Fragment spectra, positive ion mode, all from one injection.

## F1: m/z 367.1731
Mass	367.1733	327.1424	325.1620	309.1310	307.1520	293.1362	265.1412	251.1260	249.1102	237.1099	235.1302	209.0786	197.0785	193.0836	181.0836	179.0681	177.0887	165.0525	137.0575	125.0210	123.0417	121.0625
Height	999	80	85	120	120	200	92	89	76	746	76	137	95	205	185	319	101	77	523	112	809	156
label	C17H28NaO7+ (precursor)	C14H24NaO7+	C15H26NaO6+	C14H22NaO6+	C15H24NaO5+	C14H22NaO5+	C13H22NaO4+	C12H20NaO4+	C12H18NaO4+	C11H18NaO4+	C12H20NaO3+	C9H14NaO4+	C8H14NaO4+	C9H14NaO3+	C8H14NaO3+	C8H12NaO3+	C9H14NaO2+	C7H10NaO3+	C6H10NaO2+	C4H6NaO3+	C5H8NaO2+	C6H10NaO+
Interpretation: Likely formula C17H28O7 ([M+Na]+, ion C17H28NaO7+). RT 10.0 min.

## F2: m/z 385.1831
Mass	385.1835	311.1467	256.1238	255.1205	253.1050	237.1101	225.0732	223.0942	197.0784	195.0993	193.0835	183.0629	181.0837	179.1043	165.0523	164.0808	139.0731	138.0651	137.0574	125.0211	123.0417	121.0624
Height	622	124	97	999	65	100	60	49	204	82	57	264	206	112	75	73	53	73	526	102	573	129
label	C17H30NaO8+ (precursor)	C14H24NaO6+	-	C11H20NaO5+	C11H18NaO5+	C11H18NaO4+	C9H14NaO5+	C10H16NaO4+	C8H14NaO4+	C9H16NaO3+	C9H14NaO3+	C7H12NaO4+	C8H14NaO3+	C9H16NaO2+	C7H10NaO3+	-	C6H12NaO2+	-	C6H10NaO2+	C4H6NaO3+	C5H8NaO2+	C6H10NaO+
Interpretation: Tentative composition C17H30NaO8+. RT 10.1 min.

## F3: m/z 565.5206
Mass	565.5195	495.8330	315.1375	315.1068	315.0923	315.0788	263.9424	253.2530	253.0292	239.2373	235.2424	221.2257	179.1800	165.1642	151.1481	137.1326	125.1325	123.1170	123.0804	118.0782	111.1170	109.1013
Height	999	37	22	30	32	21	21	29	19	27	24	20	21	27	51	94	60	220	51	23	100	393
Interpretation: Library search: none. Ranked ion formulas (unconfirmed): C36H69O4+ (score 0.54, explains 75%). If C36H69O4+: fragments: 253.2530 C17H33O+, 239.2373 C16H31O+, 235.2424 C17H31+, 221.2257 C16H29+, 179.1800 C13H23+, 165.1642 C12H21+, 151.1481 C11H19+, 137.1326 C10H17+, 125.1325 C9H17+, 123.1170 C9H15+, 123.0804 C8H11O+, 111.1170 C8H15+, 109.1013 C8H13+. RT 10.8 min.

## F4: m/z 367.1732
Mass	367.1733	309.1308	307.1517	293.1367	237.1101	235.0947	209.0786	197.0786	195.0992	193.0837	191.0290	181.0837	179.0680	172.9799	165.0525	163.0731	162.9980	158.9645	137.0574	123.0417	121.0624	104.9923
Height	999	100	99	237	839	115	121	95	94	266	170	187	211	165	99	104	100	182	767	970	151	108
label	C17H28NaO7+ (precursor)	C14H22NaO6+	C15H24NaO5+	C14H22NaO5+	C11H18NaO4+	C11H16NaO4+	C9H14NaO4+	C8H14NaO4+	C9H16NaO3+	C9H14NaO3+	-	C8H14NaO3+	C8H12NaO3+	-	C7H10NaO3+	C8H12NaO2+	-	-	C6H10NaO2+	C5H8NaO2+	C6H10NaO+	-
Interpretation: Likely formula C17H28O7 ([M+Na]+, ion C17H28NaO7+). RT 10.7 min.

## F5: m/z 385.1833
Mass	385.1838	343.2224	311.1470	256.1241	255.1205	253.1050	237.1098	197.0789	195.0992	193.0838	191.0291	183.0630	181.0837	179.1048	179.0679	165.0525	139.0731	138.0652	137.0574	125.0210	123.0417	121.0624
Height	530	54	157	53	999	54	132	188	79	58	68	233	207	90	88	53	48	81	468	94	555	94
label	C17H30NaO8+ (precursor)	-	C14H24NaO6+	-	C11H20NaO5+	C11H18NaO5+	C11H18NaO4+	C8H14NaO4+	C9H16NaO3+	C9H14NaO3+	-	C7H12NaO4+	C8H14NaO3+	C9H16NaO2+	C8H12NaO3+	C7H10NaO3+	C6H12NaO2+	-	C6H10NaO2+	C4H6NaO3+	C5H8NaO2+	C6H10NaO+
Interpretation: Tentative composition C17H30NaO8+. RT 10.7 min.

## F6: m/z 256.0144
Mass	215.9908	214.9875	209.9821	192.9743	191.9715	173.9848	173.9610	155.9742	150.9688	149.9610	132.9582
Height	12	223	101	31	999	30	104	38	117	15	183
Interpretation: Reads as inorganic or metal-containing ion. RT 11.1 min.

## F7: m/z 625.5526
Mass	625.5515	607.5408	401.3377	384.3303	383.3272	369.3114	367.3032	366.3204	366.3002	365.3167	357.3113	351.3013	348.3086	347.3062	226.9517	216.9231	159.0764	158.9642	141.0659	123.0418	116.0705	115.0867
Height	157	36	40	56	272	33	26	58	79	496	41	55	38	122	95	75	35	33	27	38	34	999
label	C37H73N2O5+ (precursor)	-	C22H45N2O4+	-	C22H43N2O3+	-	-	-	C22H40NO3+	C22H41N2O2+	C20H41N2O3+	C21H39N2O2+	-	-	-	-	-	-	-	-	-	C5H11N2O+
Interpretation: Likely formula C37H72N2O5 ([M+H]+, ion C37H73N2O5+). Class: Carboxylic acids and derivatives. RT 10.8 min.
Possible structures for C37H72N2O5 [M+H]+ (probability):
Ornithine-containing lipid, CC(C)CCCCCCCCCCCC(=O)OC(CCCCCCCCCCCC(C)C)CC(=O)NC(CCCN)C(=O)O (13%)
none of these (87%)

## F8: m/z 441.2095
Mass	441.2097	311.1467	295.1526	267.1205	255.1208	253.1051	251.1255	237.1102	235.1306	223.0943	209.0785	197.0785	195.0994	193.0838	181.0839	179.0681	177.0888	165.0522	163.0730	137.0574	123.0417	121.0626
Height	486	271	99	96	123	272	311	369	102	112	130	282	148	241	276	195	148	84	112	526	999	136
label	C20H34NaO9+ (precursor)	C14H24NaO6+	C14H24NaO5+	C12H20NaO5+	C11H20NaO5+	C11H18NaO5+	C12H20NaO4+	C11H18NaO4+	C12H20NaO3+	C10H16NaO4+	C9H14NaO4+	C8H14NaO4+	C9H16NaO3+	C9H14NaO3+	C8H14NaO3+	C8H12NaO3+	C9H14NaO2+	C7H10NaO3+	C8H12NaO2+	C6H10NaO2+	C5H8NaO2+	C6H10NaO+
Interpretation: Likely formula C20H34O9 ([M+Na]+, ion C20H34NaO9+). RT 10.2 min.

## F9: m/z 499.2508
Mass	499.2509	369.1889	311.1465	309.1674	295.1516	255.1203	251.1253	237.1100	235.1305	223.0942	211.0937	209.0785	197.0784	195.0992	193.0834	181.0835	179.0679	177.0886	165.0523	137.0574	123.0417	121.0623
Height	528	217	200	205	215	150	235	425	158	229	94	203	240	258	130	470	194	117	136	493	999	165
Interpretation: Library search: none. Ranked ion formulas (unconfirmed): C23H40NaO10+ (score 0.25, explains 100%). RT 10.4 min.

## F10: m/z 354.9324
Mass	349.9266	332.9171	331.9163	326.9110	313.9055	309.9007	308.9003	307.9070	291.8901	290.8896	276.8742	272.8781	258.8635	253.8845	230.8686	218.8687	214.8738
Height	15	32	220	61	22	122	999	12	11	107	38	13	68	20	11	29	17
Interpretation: Reads as inorganic or metal-containing ion. RT 10.8 min.

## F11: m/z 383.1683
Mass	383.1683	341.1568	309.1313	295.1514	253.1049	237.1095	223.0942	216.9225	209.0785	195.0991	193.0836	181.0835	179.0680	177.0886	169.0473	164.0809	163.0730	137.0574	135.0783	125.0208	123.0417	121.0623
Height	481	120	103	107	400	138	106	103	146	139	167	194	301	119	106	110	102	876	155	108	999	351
label	C17H28NaO8+ (precursor)	C15H26NaO7+	C14H22NaO6+	C14H24NaO5+	C11H18NaO5+	C11H18NaO4+	C10H16NaO4+	-	C9H14NaO4+	C9H16NaO3+	C9H14NaO3+	C8H14NaO3+	C8H12NaO3+	C9H14NaO2+	C6H10NaO4+	-	C8H12NaO2+	C6H10NaO2+	C7H12NaO+	C4H6NaO3+	C5H8NaO2+	C6H10NaO+
Interpretation: Likely formula C17H28O8 ([M+Na]+, ion C17H28NaO8+). RT 10.7 min.

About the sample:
Organism or sample type: Variovorax sp. OV084
Acquired on: Q Exactive
Material: culture supernatant
Method: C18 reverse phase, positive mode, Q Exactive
Medium: R2A
Extract: methanol-water (1:1)
Strain: Variovorax sp. OV084
Project: Populus trees 153 microbial isolates
